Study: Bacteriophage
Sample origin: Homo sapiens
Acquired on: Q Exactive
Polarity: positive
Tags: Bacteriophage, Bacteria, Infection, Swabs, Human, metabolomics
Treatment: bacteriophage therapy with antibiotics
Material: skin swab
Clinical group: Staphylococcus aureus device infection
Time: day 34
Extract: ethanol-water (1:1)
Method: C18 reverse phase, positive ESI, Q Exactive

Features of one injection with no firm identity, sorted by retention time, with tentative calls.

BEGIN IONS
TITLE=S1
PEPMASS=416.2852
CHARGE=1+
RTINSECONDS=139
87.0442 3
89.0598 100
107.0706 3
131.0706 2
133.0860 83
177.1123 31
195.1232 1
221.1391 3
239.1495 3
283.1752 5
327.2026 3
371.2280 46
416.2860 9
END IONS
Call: Likely formula C18H38O9 ([M+NH4]+, ion C18H42NO9+).
Ranked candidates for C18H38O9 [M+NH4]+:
3,6,9,12,15,18,21,24-octaoxahexacosan-1-ol, CCOCCOCCOCCOCCOCCOCCOCCOCCO (41%)
something else (59%)

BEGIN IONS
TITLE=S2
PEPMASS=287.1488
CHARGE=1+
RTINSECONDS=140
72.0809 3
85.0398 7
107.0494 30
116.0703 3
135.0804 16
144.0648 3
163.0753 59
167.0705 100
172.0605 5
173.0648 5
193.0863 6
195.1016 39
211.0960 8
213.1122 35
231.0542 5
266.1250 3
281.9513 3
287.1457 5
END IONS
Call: [M+H]+ of C14H22O6; best candidate, uncertain: COc1cc(CCCO)cc(OC)c1OC(CO)CO.
Ranked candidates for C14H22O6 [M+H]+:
COc1cc(CCCO)cc(OC)c1OC(CO)CO (67%)
something else (33%)

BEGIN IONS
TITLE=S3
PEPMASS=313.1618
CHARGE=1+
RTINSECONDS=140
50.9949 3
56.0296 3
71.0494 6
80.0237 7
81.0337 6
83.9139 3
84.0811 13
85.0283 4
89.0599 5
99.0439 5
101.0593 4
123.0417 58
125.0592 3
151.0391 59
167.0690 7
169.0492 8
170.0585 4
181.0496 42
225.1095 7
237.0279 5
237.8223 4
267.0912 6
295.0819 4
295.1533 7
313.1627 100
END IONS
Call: By mass alone: 84.0811 C5H10N+, 81.0337 C5H5O+, 71.0494 C4H7O+.

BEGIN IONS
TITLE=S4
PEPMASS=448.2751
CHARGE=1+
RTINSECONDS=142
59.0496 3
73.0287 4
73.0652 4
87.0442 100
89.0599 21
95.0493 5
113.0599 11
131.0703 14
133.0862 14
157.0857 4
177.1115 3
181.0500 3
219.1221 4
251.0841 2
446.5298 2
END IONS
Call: Ion formula probably C18H42NO11+.

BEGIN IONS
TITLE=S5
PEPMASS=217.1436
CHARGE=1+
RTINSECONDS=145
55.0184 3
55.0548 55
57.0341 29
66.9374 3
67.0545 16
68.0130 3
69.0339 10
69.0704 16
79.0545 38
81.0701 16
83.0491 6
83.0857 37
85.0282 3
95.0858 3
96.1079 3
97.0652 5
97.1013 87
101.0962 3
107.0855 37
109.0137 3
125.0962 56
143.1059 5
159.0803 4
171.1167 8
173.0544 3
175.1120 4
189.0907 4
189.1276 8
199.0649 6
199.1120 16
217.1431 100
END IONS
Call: Tentatively the lipid MG 8:0;O (C11H22O5, [M+H-H2O]+).

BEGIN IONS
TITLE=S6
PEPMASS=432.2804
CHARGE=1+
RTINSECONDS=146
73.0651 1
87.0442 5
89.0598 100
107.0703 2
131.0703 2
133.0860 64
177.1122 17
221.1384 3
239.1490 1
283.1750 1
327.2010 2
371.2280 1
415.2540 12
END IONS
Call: Likely Nonaethylene glycol, OCCOCCOCCOCCOCCOCCOCCOCCOCCO (C18H38O10, [M+NH4]+).
Ranked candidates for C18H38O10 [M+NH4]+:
Nonaethylene glycol, OCCOCCOCCOCCOCCOCCOCCOCCOCCO (88%)
something else (12%)

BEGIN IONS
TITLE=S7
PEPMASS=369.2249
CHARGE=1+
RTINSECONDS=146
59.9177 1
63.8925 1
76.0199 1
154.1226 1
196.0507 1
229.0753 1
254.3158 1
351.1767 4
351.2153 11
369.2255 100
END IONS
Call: Likely formula C18H34O6 ([M+Na]+, ion C18H34NaO6+).

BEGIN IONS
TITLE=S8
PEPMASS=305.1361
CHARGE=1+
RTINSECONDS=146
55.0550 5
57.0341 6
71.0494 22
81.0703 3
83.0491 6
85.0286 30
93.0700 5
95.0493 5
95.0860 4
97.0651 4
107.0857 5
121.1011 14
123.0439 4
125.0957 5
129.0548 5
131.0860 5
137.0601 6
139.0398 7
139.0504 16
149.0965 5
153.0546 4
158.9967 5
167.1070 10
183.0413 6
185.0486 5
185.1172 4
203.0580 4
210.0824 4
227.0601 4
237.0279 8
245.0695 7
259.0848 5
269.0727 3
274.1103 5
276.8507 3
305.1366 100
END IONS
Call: Likely formula C15H22O5 ([M+Na]+, ion C15H22NaO5+).

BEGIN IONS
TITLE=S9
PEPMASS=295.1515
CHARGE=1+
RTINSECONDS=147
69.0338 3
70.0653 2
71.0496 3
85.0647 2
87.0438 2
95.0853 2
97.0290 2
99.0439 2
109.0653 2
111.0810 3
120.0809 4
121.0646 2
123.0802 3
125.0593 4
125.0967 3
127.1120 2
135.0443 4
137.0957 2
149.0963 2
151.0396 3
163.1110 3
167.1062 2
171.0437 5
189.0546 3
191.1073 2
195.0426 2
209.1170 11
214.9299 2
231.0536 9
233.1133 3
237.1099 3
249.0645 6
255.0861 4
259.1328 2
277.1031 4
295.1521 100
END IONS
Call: By mass alone: 125.0593 C7H9O2+, 123.0802 C8H11O+, 120.0809 C8H10N+.

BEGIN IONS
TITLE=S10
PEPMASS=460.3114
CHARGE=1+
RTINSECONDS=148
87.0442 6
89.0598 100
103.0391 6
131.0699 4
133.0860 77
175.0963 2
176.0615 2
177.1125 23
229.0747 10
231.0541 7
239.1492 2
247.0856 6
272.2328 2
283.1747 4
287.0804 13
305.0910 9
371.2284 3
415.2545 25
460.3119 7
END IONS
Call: [M+NH4]+ of C20H42O10; best candidate, uncertain: PEG-10EO, CCOCCOCCOCCOCCOCCOCCOCCOCCOCCO. Likely class: Organooxygen compounds.
Ranked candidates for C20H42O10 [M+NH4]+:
PEG-10EO, CCOCCOCCOCCOCCOCCOCCOCCOCCOCCO (53%)
something else (47%)

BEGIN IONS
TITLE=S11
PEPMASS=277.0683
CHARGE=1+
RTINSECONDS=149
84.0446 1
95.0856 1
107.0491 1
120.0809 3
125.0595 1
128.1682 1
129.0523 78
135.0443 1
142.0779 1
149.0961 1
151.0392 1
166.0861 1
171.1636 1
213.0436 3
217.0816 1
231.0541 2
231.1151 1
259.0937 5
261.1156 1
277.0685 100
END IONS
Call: [M+Na]+ of C12H14O6; best candidate, uncertain: 2-[2-(2-hydroxyethoxy)ethoxycarbonyl]benzoic acid, O=C(O)c1ccccc1C(=O)OCCOCCO. Likely class: Benzene and substituted derivatives.
Ranked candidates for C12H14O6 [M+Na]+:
2-[2-(2-hydroxyethoxy)ethoxycarbonyl]benzoic acid, O=C(O)c1ccccc1C(=O)OCCOCCO (54%)
something else (46%)

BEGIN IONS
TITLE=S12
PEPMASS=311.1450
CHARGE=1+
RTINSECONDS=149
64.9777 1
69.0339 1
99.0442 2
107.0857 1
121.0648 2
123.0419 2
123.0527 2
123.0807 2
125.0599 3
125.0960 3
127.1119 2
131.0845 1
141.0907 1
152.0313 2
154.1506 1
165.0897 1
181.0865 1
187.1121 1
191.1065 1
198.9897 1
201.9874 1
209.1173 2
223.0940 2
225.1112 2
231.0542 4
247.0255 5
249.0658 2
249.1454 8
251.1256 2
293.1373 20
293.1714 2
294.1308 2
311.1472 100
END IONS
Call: By mass alone: 125.0960 C8H13O+, 125.0599 C7H9O2+, 99.0442 C5H7O2+.

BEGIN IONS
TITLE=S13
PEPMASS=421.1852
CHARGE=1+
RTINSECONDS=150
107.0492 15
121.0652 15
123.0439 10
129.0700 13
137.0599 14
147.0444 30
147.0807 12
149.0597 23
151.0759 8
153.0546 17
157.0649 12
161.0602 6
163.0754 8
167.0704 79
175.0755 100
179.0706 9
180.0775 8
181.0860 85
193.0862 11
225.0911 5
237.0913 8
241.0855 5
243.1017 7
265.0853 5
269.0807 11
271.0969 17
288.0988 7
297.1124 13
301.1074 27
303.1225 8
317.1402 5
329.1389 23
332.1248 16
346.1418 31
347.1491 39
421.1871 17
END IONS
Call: Likely formula C22H28O8 ([M+H]+, ion C22H29O8+).

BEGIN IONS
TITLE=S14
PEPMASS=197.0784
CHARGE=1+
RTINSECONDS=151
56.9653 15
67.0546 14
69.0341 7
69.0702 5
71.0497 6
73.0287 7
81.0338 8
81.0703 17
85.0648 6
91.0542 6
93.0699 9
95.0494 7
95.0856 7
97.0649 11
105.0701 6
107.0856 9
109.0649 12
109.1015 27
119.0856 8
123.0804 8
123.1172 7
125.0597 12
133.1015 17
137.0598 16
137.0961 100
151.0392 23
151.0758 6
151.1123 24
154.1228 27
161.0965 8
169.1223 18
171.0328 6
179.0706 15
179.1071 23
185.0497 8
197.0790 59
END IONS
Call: Ion formula probably C8H14NaO4+. Much of the strong signal is not assigned to this ion.

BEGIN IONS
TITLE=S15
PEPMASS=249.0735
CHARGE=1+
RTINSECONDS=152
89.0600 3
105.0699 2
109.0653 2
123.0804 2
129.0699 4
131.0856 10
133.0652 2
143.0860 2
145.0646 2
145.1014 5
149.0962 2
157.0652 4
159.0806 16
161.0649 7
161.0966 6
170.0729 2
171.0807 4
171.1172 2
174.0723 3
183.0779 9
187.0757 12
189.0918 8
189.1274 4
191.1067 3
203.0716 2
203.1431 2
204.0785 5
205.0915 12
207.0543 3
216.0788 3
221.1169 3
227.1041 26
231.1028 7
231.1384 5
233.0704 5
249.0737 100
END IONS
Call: Ion formula probably C11H14NaO5+. Another ion of the same compound would help confirm this.

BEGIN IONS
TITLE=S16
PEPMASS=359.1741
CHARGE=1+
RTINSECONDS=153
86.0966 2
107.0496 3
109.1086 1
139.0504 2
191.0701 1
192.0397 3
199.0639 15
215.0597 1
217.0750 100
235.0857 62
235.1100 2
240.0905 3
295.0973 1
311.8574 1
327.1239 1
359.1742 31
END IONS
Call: Reads as metal adduct ion.
